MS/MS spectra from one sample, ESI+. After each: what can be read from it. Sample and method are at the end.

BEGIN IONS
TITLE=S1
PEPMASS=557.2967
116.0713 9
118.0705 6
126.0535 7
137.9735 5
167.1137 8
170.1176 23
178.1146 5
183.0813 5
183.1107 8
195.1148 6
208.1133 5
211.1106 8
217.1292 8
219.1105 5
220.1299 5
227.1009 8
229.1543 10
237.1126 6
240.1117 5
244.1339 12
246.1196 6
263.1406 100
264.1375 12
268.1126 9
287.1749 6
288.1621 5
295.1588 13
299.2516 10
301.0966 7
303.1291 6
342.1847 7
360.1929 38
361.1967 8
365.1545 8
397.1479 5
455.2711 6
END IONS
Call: Likely formula C29H40N4O7 ([M+H]+, ion C29H41N4O7+). A better scan would help confirm this. RT 7.5 min.
Annotated peaks: 126.0535: C6H8NO2+ | 167.1137: C4H15N4O3+ | 170.1176: C9H16NO2+ | 211.1106: C15H15O+ | 217.1292: C8H17N4O3+ | 227.1009: C10H15N2O4+ | 229.1543: C11H21N2O3+ | 237.1126: C14H13N4+ | 240.1117: C14H14N3O+ | 263.1406: C17H17N3+• | 264.1375: C18H18NO+ | 268.1126: C8H18N3O7+ | 287.1749: C17H23N2O2+ | 301.0966: C19H13N2O2+ | 303.1291: C11H19N4O6+ | 397.1479: C20H21N4O5+

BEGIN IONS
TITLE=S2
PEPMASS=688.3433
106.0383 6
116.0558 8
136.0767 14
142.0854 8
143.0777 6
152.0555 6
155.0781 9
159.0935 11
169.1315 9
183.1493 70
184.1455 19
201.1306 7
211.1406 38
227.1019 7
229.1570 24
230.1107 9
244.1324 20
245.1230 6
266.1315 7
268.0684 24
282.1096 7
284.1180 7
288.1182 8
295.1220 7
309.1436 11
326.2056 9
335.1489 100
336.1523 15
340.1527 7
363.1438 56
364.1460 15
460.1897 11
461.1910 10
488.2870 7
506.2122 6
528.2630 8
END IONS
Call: Best ion formula, uncertain: C36H46N7O7+. RT 7.7 min.
Annotated peaks: 142.0854: C7H12NO2+ | 183.1493: C10H19N2O+ | 227.1019: C10H15N2O4+ | 229.1570: C16H21O+ | 244.1324: C15H18NO2+ | 245.1230: C9H17N4O4+ | 282.1096: C13H12N7O+ | 288.1182: C11H18N3O6+ | 295.1220: C21H15N2+ | 326.2056: C16H28N3O4+ | 335.1489: C19H19N4O2+ | 340.1527: C20H22NO4+ | 363.1438: C20H19N4O3+ | 461.1910: C24H25N6O4+ | 506.2122: C25H28N7O5+

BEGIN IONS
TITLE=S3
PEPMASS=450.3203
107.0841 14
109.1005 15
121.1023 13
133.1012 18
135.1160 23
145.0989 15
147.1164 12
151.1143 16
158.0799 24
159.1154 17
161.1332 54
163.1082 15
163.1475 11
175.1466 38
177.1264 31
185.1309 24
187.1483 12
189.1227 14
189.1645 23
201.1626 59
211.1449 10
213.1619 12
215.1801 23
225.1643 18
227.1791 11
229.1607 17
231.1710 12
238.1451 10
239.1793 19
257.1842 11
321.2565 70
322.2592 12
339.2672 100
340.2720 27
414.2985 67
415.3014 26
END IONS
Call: Tentatively Glycoursodeoxycholic acid, CC(CCC(=O)NCC(=O)O)C1CCC2C3C(O)CC4CC(O)CCC4(C)C3CCC12C (C26H43NO5, [M+H]+). Class: Steroids and steroid derivatives. RT 7.4 min.
Structure candidates for C26H43NO5 [M+H]+, most likely first: Glycoursodeoxycholic acid, CC(CCC(=O)NCC(=O)O)C1CCC2C3C(O)CC4CC(O)CCC4(C)C3CCC12C: 0.65 | glycodeoxycholic acid, CC(CCC(=O)NCC(=O)O)C1CCC2C3CCC4CC(O)CCC4(C)C3CC(O)C12C: 0.03 | other: 0.32
Annotated peaks: 107.0841: C8H11+ | 109.1005: C8H13+ | 133.1012: C10H13+ | 135.1160: C10H15+ | 147.1164: C11H15+ | 158.0799: C7H12NO3+ | 159.1154: C12H15+ | 163.1475: C12H19+ | 175.1466: C13H19+ | 177.1264: C12H17O+ | 185.1309: C14H17+ | 187.1483: C14H19+ | 201.1626: C15H21+ | 227.1791: C17H23+ | 239.1793: C18H23+ | 321.2565: C24H33+ | 339.2672: C24H35O+ | 414.2985: C26H40NO3+ (loss of 2 H2O)

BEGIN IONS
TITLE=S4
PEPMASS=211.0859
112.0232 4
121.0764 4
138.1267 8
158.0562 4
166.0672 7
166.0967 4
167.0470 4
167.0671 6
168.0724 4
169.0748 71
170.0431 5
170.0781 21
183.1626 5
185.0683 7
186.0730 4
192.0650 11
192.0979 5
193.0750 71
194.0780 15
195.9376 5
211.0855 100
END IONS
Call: Tentatively 1-acetyl beta carboline, CC(=O)c1nccc2c1[nH]c1ccccc12 (C13H10N2O, [M+H]+). A better scan would help confirm this. RT 7.3 min.
Structure candidates for C13H10N2O [M+H]+, most likely first: 1-acetyl beta carboline, CC(=O)c1nccc2c1[nH]c1ccccc12: 0.69 | 1-(9H-pyrido[3,4-b]indol-4-yl)ethanone, CC(=O)c1cncc2[nH]c3ccccc3c12: 0.04 | other: 0.27
Annotated peaks: 169.0748: C11H9N2+ (loss of C2H2O) | 193.0750: C13H9N2+ (loss of H2O) | 211.0855: C13H11N2O+ precursor

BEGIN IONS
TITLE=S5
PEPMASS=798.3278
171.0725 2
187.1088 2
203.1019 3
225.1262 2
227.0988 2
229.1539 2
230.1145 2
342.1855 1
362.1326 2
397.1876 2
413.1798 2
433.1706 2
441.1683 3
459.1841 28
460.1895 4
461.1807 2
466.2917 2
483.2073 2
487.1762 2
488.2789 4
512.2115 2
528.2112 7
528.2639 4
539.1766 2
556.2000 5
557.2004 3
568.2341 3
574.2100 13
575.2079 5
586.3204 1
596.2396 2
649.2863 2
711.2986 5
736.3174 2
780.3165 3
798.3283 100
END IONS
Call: Best ion formula, uncertain: C35H49N7NaO13+. Another ion of the same compound would help confirm this. RT 7.8 min.
Annotated peaks: 187.1088: C11H16NaO+ | 203.1019: C8H15N2O4+ | 225.1262: C16H17O+ | 227.0988: C8H16N2NaO4+ | 229.1539: C11H21N2O3+ | 780.3165: C35H47N7NaO12+ (loss of H2O) | 798.3283: C35H49N7NaO13+ precursor

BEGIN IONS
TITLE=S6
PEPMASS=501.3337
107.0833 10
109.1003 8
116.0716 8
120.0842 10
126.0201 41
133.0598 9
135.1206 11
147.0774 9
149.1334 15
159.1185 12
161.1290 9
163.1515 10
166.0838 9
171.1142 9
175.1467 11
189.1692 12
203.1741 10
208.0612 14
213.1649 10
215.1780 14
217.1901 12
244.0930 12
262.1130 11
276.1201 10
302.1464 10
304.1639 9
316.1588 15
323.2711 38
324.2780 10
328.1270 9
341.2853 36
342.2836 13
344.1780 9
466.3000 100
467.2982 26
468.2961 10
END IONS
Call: Ion formula C26H49N2O5S+; adduct and structure open. RT 7.2 min.

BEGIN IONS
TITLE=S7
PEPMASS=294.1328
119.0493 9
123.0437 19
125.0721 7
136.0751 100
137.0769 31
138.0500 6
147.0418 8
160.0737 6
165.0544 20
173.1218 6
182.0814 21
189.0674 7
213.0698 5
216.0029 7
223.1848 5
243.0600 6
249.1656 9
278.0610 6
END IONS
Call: Likely formula C15H19NO5 ([M+H]+, ion C15H20NO5+). Class: Carboxylic acids and derivatives. RT 7.4 min.
Structure candidates for C15H19NO5 [M+H]+, most likely first: CC(=O)CCCC(=O)NC(Cc1ccc(O)cc1)C(=O)O (in silico): 0.12 | other: 0.88
Annotated peaks: 119.0493: C8H7O+ | 123.0437: C7H7O2+ | 136.0751: C8H10NO+ | 165.0544: C9H9O3+ | 182.0814: C9H12NO3+

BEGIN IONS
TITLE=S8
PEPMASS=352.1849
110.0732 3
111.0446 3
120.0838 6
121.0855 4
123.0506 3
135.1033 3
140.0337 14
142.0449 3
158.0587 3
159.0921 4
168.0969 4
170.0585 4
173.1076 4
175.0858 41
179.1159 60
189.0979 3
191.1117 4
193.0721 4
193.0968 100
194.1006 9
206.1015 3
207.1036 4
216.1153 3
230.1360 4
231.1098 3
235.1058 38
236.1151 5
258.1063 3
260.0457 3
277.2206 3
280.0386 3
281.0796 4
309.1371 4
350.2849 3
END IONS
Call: Best ion formula, uncertain: C17H26N3O5+. RT 7.4 min.
Annotated peaks: 140.0337: C6H6NO3+ | 175.0858: C10H11N2O+ | 193.0968: C10H13N2O2+

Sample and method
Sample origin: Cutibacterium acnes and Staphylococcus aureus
Mass spectrometer: maXis
Material: culture supernatant XAD16 extract
Medium: BHI liquid medium
Treatment: coculture
Strain: KPA171202 and JE2
Setting: anaerobic culture
Method: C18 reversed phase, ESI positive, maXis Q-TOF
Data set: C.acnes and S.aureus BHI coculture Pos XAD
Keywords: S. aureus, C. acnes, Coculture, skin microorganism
